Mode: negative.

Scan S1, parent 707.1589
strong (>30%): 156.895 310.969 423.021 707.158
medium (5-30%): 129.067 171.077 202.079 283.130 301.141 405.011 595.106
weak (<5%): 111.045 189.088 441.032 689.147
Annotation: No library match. No confident formula. Small ions: 171.077 C7H11N2O3-, 129.067 C5H9N2O2-.

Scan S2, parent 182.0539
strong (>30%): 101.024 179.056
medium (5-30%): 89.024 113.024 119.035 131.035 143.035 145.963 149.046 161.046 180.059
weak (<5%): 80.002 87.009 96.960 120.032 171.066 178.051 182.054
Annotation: Best ion formula, uncertain: C9H9O4-. What was isolated is the M+1 isotope of that ion.

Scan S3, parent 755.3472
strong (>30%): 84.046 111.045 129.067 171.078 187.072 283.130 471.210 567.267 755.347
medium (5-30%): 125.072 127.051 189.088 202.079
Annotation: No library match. No confident formula. Small ions: 171.078 C7H11N2O3-, 129.067 C5H9N2O2-, 127.051 C5H7N2O2-, 125.072 C6H9N2O-, 111.045 C6H7O2-, 84.046 C4H6NO-.

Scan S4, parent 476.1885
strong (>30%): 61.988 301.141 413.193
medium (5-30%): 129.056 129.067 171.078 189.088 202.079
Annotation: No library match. Ranked ion formulas (unconfirmed): C19H30N3O11-, score 0.70. Under C19H30N3O11-: fragments: 301.141 C13H21N2O6-, 189.088 C7H13N2O4-, 171.078 C7H11N2O3-, 129.067 C5H9N2O2-, 129.056 C6H9O3-.

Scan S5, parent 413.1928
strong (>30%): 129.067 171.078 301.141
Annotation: C19H29N2O8-; most likely C19H30N2O8 as [M-H]-. No structure assigned. Class: Carboxylic acids and derivatives.
Annotated peaks: 129.067: C5H9N2O2- | 171.078: C7H11N2O3- | 301.141: C13H21N2O6- (C6H8O2 lost)

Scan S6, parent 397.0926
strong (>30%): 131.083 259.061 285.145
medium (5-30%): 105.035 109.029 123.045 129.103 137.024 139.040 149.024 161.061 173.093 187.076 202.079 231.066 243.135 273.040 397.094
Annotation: Best ion formula, uncertain: C21H17O8-.
Annotated peaks: 105.035: C7H5O- | 109.029: C6H5O2- | 123.045: C7H7O2- | 137.024: C7H5O3- | 139.040: C7H7O3- | 149.024: C8H5O3- | 161.061: C10H9O2- | 187.076: C12H11O2- | 231.066: C13H11O4- (C8H6O4 lost) | 259.061: C14H11O5- (C7H6O3 lost) | 273.040: C14H9O6- (C7H8O2 lost) | 397.094: C21H17O8- (precursor)

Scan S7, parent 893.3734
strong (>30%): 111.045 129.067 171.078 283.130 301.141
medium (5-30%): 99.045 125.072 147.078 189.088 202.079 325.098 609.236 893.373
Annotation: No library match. No confident formula. Small ions: 171.078 C7H11N2O3-, 147.078 C5H11N2O3-, 129.067 C5H9N2O2-, 125.072 C6H9N2O-, 111.045 C6H7O2-, 99.045 C5H7O2-.

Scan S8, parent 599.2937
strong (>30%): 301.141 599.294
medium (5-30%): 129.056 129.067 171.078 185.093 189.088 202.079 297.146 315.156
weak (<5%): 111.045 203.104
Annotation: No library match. Ranked ion formulas (unconfirmed): C27H43N4O11-, score 0.52. If right, neutral C27H44N4O11, [M-H]-. Under C27H43N4O11-: assigned ions: 315.156 C14H23N2O6-, 301.141 C13H21N2O6-, 297.146 C14H21N2O5-, 203.104 C8H15N2O4-, 189.088 C7H13N2O4-, 185.093 C8H13N2O3-, 171.078 C7H11N2O3-, 129.067 C5H9N2O2-, 129.056 C6H9O3-, 111.045 C6H7O2-.

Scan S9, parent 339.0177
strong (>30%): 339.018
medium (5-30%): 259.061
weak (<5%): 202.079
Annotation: Best ion formula, uncertain: C14H11O8S-.
Annotated peaks: 259.061: C14H11O5- (SO3 lost) | 339.018: C14H11O8S- (precursor)

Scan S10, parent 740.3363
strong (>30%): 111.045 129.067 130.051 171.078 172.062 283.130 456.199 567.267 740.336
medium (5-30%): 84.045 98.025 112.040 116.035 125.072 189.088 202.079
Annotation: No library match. Ranked ion formulas (unconfirmed): C33H50N5O14-, score 0.19. Small ions: 172.062 C7H10NO4-, 171.078 C7H11N2O3-, 130.051 C5H8NO3-, 129.067 C5H9N2O2-, 125.072 C6H9N2O-, 116.035 C4H6NO3-, 112.040 C5H6NO2-, 111.045 C6H7O2-, 98.025 C4H4NO2-, 84.045 C4H6NO-.

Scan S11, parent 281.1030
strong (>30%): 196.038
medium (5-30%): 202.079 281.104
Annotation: Best ion formula, uncertain: C14H17O6-. A better scan would help confirm this.
Annotated peaks: 196.038: C9H8O5-• | 281.104: C14H17O6- (precursor)

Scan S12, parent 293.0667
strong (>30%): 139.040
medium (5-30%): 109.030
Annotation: C14H13O7-; most likely C14H14O7 as [M-H]-. No structure assigned. A better scan would help confirm this.
Annotated peaks: 109.030: C6H5O2- (C8H8O5 lost) | 139.040: C7H7O3- (C7H6O4 lost)

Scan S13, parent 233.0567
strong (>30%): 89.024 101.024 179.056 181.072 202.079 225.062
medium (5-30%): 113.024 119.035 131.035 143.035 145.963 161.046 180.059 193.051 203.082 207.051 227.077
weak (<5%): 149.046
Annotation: The ion is C11H9N2O4-. A better scan would help confirm this. Some main peaks are unassigned, so the spectrum may be mixed.

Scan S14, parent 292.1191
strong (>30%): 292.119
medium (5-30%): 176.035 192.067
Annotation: C15H18NO5-; most likely C15H19NO5 as [M-H]-. No structure assigned.
Annotated peaks: 176.035: C9H6NO3- (C6H12O2 lost) | 192.067: C10H10NO3- (C5H8O2 lost) | 292.119: C15H18NO5- (precursor)

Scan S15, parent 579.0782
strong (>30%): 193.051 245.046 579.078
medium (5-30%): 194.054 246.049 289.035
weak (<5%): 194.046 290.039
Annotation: Best ion formula, uncertain: C28H19O14-.
Annotated peaks: 193.051: C10H9O4- | 245.046: C13H9O5- | 289.035: C14H9O7- | 579.078: C28H19O14- (precursor)
